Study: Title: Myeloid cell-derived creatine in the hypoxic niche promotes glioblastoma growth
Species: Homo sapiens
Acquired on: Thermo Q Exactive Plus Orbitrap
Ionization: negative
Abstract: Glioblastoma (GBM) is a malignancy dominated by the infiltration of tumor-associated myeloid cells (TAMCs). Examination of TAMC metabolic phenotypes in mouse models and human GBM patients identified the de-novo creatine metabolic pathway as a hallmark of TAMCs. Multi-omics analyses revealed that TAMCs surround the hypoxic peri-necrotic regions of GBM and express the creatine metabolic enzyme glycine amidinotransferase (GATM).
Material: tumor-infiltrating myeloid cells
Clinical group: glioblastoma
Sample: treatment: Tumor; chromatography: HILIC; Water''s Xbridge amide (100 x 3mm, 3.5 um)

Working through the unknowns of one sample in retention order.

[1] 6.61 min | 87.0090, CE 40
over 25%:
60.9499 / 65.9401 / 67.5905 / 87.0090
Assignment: Tentative composition C3H3O3-. This scan alone may not settle the call.

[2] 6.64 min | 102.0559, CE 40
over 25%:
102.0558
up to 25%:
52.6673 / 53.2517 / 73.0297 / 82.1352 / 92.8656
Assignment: [M-H]- of C4H9NO2, probably 3-aminoisobutanoic acid, CC(CN)C(=O)O. The spectrum may be mixed.

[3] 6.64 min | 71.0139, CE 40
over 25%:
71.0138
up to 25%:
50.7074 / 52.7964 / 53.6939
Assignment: Composition C3H3O2-; not identified further. This scan alone may not settle the call. The spectrum may be mixed.

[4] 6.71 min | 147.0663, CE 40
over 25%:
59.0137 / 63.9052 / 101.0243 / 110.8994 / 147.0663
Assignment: C6H11O4-; most likely C6H12O4 as [M-H]-. No structure assigned. The spectrum may be mixed.

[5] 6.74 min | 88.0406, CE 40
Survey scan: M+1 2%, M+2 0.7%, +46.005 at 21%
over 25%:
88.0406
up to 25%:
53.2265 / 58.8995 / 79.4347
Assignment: Tentative composition C3H6NO2-. Possibly formed in the source.

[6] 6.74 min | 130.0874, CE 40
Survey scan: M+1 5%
over 25%:
130.0873 [precursor]
up to 25%:
88.0408 [C3H6NO2- loss of C3H6] / 95.0812
Assignment: Composition C6H12NO2-; not identified further. This scan alone may not settle the call.

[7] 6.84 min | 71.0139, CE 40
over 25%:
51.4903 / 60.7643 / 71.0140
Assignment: Composition C3H3O2-; not identified further. Possibly formed in the source. The spectrum may be mixed.

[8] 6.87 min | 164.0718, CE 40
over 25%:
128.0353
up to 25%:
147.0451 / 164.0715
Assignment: Composition C9H10NO2-; not identified further. Much of the strong signal is not assigned to this ion. The spectrum may be mixed.

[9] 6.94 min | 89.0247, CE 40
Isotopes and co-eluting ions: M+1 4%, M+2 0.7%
over 25%:
89.0246 [precursor]
up to 25%:
59.0138 [C2H3O2- loss of CH2O] / 71.0139 [C3H3O2- loss of H2O] / 84.0585
Assignment: C3H5O3-; most likely C3H6O3 as [M-H]-. No structure assigned.
Possible structures for C3H6O3 [M-H]- (probability): 2-(hydroxymethyl)oxiran-2-ol, OCC1(O)CO1 24%; 3-(hydroxymethyl)oxiran-2-ol, OCC1OC1O 11%; Glyceraldehyde, O=CC(O)CO 10%; other 55%

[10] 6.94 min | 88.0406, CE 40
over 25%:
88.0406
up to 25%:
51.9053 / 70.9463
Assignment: Composition C3H6NO2-; not identified further. Possibly formed in the source. The spectrum may be mixed.

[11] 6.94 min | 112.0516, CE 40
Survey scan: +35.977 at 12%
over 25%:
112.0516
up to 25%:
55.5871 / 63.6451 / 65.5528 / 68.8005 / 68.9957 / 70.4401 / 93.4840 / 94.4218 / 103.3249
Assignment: Tentative composition C4H6N3O-. This scan alone may not settle the call.

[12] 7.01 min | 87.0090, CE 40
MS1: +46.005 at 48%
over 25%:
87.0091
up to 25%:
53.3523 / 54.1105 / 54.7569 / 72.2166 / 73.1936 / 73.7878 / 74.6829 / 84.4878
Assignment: Composition C3H3O3-; not identified further. This scan alone may not settle the call.

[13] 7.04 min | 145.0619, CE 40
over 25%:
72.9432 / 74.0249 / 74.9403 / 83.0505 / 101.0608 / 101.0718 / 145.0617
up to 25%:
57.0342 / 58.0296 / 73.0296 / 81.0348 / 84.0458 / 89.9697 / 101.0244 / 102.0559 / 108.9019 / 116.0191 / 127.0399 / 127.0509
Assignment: Likely Ala-gly, CC(N)C(=O)NCC(=O)O or a close isomer (C5H10N2O3, [M-H]-). The spectrum may be mixed.

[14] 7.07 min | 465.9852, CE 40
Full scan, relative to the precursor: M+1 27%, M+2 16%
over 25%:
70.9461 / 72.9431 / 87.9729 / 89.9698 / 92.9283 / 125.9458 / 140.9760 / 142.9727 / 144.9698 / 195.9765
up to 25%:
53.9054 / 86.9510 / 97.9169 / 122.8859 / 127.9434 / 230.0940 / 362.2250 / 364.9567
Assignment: Likely inorganic or metal-containing ion.

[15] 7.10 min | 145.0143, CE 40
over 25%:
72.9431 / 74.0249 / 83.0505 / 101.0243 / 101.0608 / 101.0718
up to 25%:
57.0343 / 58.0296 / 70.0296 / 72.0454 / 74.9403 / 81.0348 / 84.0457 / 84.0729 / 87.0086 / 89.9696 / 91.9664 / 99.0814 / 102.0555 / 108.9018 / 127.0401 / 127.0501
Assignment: Composition C5H5O5-; not identified further. Much of the strong signal is not assigned to this ion. The spectrum may be mixed.

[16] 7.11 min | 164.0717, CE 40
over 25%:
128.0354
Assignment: Composition C9H10NO2-; not identified further. This scan alone may not settle the call. Much of the strong signal is not assigned to this ion. The spectrum may be mixed.

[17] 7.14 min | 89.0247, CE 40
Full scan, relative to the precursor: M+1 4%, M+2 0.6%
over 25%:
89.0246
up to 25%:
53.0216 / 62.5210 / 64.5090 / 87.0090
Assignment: Composition C3H5O3-; not identified further. This scan alone may not settle the call.

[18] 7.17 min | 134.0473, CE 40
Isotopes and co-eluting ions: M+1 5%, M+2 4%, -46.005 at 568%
over 25%:
134.0472 [precursor]
up to 25%:
59.0866 / 60.0636 / 66.9523 / 84.9645 / 92.0255 [C4H2N3- loss of CH2N2] / 103.1199 / 104.0233 / 107.0362 [C4H3N4- loss of HCN] / 108.0901
Assignment: Composition C5H4N5-; not identified further. This scan alone may not settle the call.

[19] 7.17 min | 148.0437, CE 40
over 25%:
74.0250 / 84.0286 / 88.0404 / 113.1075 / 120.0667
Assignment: C5H10NO2S-; most likely C5H11NO2S as [M-H]-. No structure assigned. Much of the strong signal is not assigned to this ion.
